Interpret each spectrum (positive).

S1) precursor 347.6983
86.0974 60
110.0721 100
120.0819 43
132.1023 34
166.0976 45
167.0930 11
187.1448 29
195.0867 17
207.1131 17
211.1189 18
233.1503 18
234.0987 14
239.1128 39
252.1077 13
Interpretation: By mass alone: 132.1023 C6H14NO2+. Retention time: 3.1 min.

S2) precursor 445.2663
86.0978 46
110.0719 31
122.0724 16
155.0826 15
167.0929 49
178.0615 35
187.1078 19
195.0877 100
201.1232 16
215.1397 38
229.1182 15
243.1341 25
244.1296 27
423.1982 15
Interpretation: C20H37N4O7+; most likely C20H36N4O7 as [M+H]+. No structure assigned. This scan alone may not settle the call. Retention time: 3.0 min.
Peak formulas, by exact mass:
  244.1296 C10H18N3O4+
  243.1341 C11H19N2O4+
  229.1182 C10H17N2O4+
  215.1397 C10H19N2O3+
  201.1232 C9H17N2O3+
  187.1078 C8H15N2O3+
  178.0615 C8H8N3O2+
  167.0929 C7H11N4O+
  155.0826 C7H11N2O2+
  122.0724 C6H8N3+
  110.0719 C5H8N3+

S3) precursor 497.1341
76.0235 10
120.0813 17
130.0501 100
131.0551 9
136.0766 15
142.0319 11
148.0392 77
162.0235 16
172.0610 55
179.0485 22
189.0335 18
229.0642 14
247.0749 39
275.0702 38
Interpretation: C20H25N4O9S+; most likely C20H24N4O9S as [M+H]+. No structure assigned. Likely class: Carboxylic acids and derivatives. Retention time: 3.0 min.
Peak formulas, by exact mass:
  229.0642 C9H13N2O3S+
  179.0485 C5H11N2O3S+
  172.0610 C7H10NO4+
  148.0392 C8H6NO2+
  142.0319 C6H8NOS+
  130.0501 C5H8NO3+
Chance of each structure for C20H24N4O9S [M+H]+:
  0.10 CC(=O)NC(CCC(=O)NC(CSC(=O)c1ccccc1NC=O)C(=O)NCC(=O)O)C(=O)O (in silico)
  0.90 something else

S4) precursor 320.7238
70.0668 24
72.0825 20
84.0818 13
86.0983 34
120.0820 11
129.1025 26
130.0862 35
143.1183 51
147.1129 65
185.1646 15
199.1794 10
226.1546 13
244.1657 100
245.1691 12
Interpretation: Unknown. Retention time: 3.0 min.

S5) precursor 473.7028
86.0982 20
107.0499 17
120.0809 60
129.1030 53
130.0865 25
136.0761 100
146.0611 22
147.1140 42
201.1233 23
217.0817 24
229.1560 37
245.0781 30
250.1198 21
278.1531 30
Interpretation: By mass alone: 130.0865 C6H12NO2+, 107.0499 C7H7O+. Retention time: 3.1 min.

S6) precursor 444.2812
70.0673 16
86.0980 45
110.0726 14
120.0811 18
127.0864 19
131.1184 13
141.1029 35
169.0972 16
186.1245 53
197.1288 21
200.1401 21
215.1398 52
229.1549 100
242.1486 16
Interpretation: Ion formula probably C20H38N5O6+. This scan alone may not settle the call. Retention time: 2.9 min.
Peak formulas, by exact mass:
  229.1549 C11H21N2O3+
  215.1398 C10H19N2O3+
  200.1401 C9H18N3O2+
  197.1288 C10H17N2O2+
  186.1245 C8H16N3O2+
  169.0972 C8H13N2O2+
  141.1029 C7H13N2O+
  131.1184 C6H15N2O+
  127.0864 C6H11N2O+

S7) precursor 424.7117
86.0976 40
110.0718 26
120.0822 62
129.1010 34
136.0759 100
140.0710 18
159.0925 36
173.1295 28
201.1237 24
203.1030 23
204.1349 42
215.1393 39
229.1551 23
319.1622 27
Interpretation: By mass alone: 159.0925 C10H11N2+, 140.0710 C7H10NO2+, 110.0718 C5H8N3+. Commonly read as 159.0925 (tryptophan immonium), 110.0718 (histidine immonium), though other structures fit. Retention time: 3.0 min.

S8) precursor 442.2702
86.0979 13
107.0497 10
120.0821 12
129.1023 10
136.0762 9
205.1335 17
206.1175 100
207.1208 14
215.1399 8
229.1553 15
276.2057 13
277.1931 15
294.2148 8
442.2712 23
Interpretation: C25H36N3O4+; most likely C25H35N3O4 as [M+H]+. No structure assigned. Likely class: Phenols. Retention time: 3.1 min.
Peak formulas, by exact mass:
  442.2712 C25H36N3O4+ (precursor)
  229.1553 C11H21N2O3+
  215.1399 C10H19N2O3+
  206.1175 C12H16NO2+
  205.1335 C12H17N2O+
  107.0497 C7H7O+
Chance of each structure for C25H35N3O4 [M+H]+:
  0.13 NCCCCN(CCCNC(=O)CCc1ccc(O)cc1)C(=O)CCc1ccc(O)cc1 (in silico)
  0.05 O=C(CCc1ccc(O)cc1)NCCCCNCCCNC(=O)CCc1ccc(O)cc1 (in silico)
  0.82 something else

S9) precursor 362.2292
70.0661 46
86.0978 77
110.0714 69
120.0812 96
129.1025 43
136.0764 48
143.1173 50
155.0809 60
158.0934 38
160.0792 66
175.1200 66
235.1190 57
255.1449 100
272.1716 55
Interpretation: By mass alone: 110.0714 C5H8N3+. Commonly read as 110.0714 (histidine immonium), though other structures fit. Retention time: 2.9 min.

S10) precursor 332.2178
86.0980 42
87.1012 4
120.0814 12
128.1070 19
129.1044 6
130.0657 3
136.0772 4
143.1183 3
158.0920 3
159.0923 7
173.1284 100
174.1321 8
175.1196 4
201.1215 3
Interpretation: Ion formula probably C15H30N3O5+. Retention time: 3.0 min.
Peak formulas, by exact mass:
  173.1284 C8H17N2O2+
  159.0923 C10H11N2+
  128.1070 C7H14NO+
Chance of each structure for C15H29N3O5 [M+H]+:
  0.15 Ser-Leu-Leu, CC(C)CC(NC(=O)C(CC(C)C)NC(=O)C(N)CO)C(=O)O
  0.04 Ser-Ile-Ile, CCC(C)C(NC(=O)C(NC(=O)C(N)CO)C(C)CC)C(=O)O
  0.04 Thr-Val-Leu, CC(C)CC(NC(=O)C(NC(=O)C(N)C(C)O)C(C)C)C(=O)O
  0.04 Ser-Ile-Leu, CCC(C)C(NC(=O)C(N)CO)C(=O)NC(CC(C)C)C(=O)O
  0.03 Ser-Leu-Ile, CCC(C)C(NC(=O)C(CC(C)C)NC(=O)C(N)CO)C(=O)O
  0.70 something else

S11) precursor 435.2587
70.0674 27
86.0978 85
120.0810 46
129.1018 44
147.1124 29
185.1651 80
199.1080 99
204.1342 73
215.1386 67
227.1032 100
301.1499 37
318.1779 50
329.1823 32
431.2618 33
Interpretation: Not annotated. Retention time: 2.9 min.

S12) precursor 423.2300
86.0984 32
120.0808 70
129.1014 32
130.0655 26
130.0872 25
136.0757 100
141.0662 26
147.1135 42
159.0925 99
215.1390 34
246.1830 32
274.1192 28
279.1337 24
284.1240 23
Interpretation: By mass alone: 159.0925 C10H11N2+, 147.1135 C6H15N2O2+, 141.0662 C6H9N2O2+, 130.0655 C9H8N+. Commonly read as 159.0925 (tryptophan immonium), 130.0655 (indole methylene), though other structures fit. Retention time: 3.1 min.

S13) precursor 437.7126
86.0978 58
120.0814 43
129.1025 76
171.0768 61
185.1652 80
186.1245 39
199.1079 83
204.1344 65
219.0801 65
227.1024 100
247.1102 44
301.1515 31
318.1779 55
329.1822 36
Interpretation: By mass alone: 171.0768 C7H11N2O3+. Retention time: 2.9 min.

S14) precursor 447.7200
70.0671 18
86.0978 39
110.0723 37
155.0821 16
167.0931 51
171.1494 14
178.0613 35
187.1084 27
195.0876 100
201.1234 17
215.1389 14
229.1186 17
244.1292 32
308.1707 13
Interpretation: By mass alone: 171.1494 C9H19N2O+, 167.0931 C7H11N4O+, 155.0821 C7H11N2O2+. Retention time: 3.0 min.

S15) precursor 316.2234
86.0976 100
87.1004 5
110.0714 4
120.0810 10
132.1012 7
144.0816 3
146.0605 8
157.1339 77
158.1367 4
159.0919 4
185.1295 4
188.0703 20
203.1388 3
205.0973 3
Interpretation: Ion formula probably C15H30N3O4+. This scan alone may not settle the call. Retention time: 3.0 min.

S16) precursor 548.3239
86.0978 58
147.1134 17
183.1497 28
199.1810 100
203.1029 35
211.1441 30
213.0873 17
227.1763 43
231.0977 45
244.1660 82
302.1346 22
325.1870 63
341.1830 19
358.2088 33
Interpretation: Ion formula probably C27H50NO8S+. This spectrum alone may not be enough to confirm it. Much of the strong signal is not assigned to this ion. Retention time: 3.2 min.

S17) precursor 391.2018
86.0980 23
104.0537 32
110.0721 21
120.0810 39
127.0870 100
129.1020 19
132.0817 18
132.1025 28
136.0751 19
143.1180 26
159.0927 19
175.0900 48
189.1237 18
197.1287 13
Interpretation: By mass alone: 143.1180 C7H15N2O+, 132.1025 C6H14NO2+, 127.0870 C6H11N2O+. Retention time: 2.9 min.

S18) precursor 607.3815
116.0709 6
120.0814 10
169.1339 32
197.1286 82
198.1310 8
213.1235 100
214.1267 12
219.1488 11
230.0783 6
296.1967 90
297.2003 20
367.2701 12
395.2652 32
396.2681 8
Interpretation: [M+H]+ of C30H50N6O7; a weak lead is CC(C)C(NC(=O)C1CCCN1)C(=O)NC(C(=O)NC(C(=O)N1CCCC1C(=O)N1CCCC1C(=O)O)C(C)C)C(C)C or something close to it. Likely class: Polypeptides. Retention time: 3.1 min.
Peak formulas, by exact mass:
  395.2652 C20H35N4O4+
  296.1967 C15H26N3O3+
  230.0783 C8H12N3O5+
  219.1488 C13H19N2O+
  213.1235 C10H17N2O3+
  197.1286 C10H17N2O2+
  169.1339 C9H17N2O+
  116.0709 C5H10NO2+
Chance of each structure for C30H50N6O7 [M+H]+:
  0.64 CC(C)C(NC(=O)C1CCCN1)C(=O)NC(C(=O)NC(C(=O)N1CCCC1C(=O)N1CCCC1C(=O)O)C(C)C)C(C)C
  0.04 CC(C)C(N)C(=O)N1CCCC1C(=O)NC(C(=O)NC(C(=O)N1CCCC1C(=O)N1CCCC1C(=O)O)C(C)C)C(C)C (in silico)
  0.32 something else

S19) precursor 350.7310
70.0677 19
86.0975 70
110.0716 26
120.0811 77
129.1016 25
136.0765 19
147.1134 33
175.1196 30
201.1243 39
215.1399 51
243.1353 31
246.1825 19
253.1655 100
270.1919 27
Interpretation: By mass alone: 147.1134 C6H15N2O2+, 110.0716 C5H8N3+. Commonly read as 110.0716 (histidine immonium), though other structures fit. Retention time: 3.0 min.

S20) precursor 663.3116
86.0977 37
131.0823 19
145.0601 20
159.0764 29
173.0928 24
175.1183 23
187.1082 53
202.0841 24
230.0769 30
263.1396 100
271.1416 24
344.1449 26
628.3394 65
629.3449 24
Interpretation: By mass alone: 173.0928 C7H13N2O3+, 159.0764 C6H11N2O3+, 131.0823 C5H11N2O2+. Retention time: 3.1 min.

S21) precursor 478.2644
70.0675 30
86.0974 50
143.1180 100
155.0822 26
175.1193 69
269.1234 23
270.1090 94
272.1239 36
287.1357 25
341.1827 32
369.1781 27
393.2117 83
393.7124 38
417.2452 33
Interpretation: C21H37N5NaO6+; most likely C21H37N5O6 as [M+Na]+. No structure assigned. This ion alone may not settle the call. Retention time: 3.1 min.
Peak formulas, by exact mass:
  393.2117 C17H30N4NaO5+ (loss of C4H7NO)
  341.1827 C15H25N4O5+
  287.1357 C11H19N4O5+
  272.1239 C11H18N3O5+
  270.1090 C11H16N3O5+
  269.1234 C9H18N4NaO4+
  175.1193 C6H15N4O2+
  155.0822 C7H11N2O2+
  143.1180 C7H15N2O+
  86.0974 C5H12N+

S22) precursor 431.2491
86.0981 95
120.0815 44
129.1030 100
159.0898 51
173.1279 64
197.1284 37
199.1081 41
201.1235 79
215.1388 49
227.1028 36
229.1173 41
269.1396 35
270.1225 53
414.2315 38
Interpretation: Ion formula probably C19H35N4O7+. This scan alone may not settle the call. Retention time: 3.0 min.
Peak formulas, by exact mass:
  270.1225 C12H18N2O5+•
  269.1396 C14H21O5+
  227.1028 C10H15N2O4+
  215.1388 C10H19N2O3+
  201.1235 C9H17N2O3+
  199.1081 C9H15N2O3+
  197.1284 C10H17N2O2+
  173.1279 C8H17N2O2+

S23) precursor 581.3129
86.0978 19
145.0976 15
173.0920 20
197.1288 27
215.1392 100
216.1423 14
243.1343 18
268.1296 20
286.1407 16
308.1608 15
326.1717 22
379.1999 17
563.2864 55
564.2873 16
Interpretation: By mass alone: 173.0920 C7H13N2O3+, 145.0976 C6H13N2O2+. Retention time: 3.2 min.

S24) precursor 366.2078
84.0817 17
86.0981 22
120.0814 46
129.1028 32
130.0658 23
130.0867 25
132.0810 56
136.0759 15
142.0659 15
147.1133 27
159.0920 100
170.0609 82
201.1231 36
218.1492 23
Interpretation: By mass alone: 159.0920 C10H11N2+, 147.1133 C6H15N2O2+, 142.0659 C10H8N+, 132.0810 C9H10N+, 130.0867 C6H12NO2+, 130.0658 C9H8N+. Commonly read as 159.0920 (tryptophan immonium), 130.0658 (indole methylene), though other structures fit. Retention time: 3.0 min.

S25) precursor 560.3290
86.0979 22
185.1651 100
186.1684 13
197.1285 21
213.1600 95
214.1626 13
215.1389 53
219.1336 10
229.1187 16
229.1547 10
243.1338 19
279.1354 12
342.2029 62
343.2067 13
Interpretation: [M+H]+ of C25H45N5O9; a weak lead is CCC(C)C(NC(=O)C(NC(=O)C(CC(C)C)NC(=O)C(N)CCC(=O)O)C(C)C)C(=O)NC(CO)C(=O)O or something close to it. Retention time: 3.0 min.
Peak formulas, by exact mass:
  342.2029 C16H28N3O5+
  279.1354 C14H19N2O4+
  243.1338 C11H19N2O4+
  229.1547 C11H21N2O3+
  229.1187 C10H17N2O4+
  219.1336 C9H19N2O4+
  215.1389 C10H19N2O3+
  213.1600 C11H21N2O2+
  197.1285 C10H17N2O2+
  185.1651 C10H21N2O+

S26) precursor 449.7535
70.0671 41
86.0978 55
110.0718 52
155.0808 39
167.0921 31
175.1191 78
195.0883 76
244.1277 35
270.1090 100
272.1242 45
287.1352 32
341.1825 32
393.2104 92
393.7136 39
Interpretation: By mass alone: 167.0921 C6H15O5+, 110.0718 C5H8N3+. Commonly read as 110.0718 (histidine immonium), though other structures fit. Retention time: 3.0 min.

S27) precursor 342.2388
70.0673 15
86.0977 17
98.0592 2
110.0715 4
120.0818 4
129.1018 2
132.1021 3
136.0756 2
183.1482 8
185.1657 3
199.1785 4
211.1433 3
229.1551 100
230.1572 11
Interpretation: C17H32N3O4+; most likely C17H31N3O4 as [M+H]+. No structure assigned. This scan alone may not settle the call. Retention time: 3.2 min.
Peak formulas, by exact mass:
  229.1551 C11H21N2O3+
Chance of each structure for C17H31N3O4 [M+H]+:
  0.20 diprotin A, CCC(C)C(N)C(=O)N1CCCC1C(=O)NC(C(=O)O)C(C)CC
  0.07 Leu-Pro-Ile, CCC(C)C(NC(=O)C1CCCN1C(=O)C(N)CC(C)C)C(=O)O
  0.05 Ile-Pro-Leu, CCC(C)C(N)C(=O)N1CCCC1C(=O)NC(CC(C)C)C(=O)O
  0.05 CCC(C)C(N)C(=O)N1CCCC1C(=O)NC(C(=O)O)C(C)(C)C
  0.63 something else

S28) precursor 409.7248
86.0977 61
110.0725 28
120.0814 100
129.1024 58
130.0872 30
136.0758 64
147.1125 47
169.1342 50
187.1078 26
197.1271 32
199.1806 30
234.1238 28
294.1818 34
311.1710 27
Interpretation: By mass alone: 169.1342 C9H17N2O+, 147.1125 C6H15N2O2+. Retention time: 2.9 min.

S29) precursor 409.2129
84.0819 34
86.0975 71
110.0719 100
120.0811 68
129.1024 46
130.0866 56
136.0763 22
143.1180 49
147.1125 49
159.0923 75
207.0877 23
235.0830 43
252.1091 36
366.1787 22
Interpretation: By mass alone: 159.0923 C10H11N2+, 143.1180 C7H15N2O+, 130.0866 C6H12NO2+, 110.0719 C5H8N3+. Commonly read as 159.0923 (tryptophan immonium), 110.0719 (histidine immonium), though other structures fit. Retention time: 3.1 min.

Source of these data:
Source: Mus musculus
Mass spectrometer: impact
Study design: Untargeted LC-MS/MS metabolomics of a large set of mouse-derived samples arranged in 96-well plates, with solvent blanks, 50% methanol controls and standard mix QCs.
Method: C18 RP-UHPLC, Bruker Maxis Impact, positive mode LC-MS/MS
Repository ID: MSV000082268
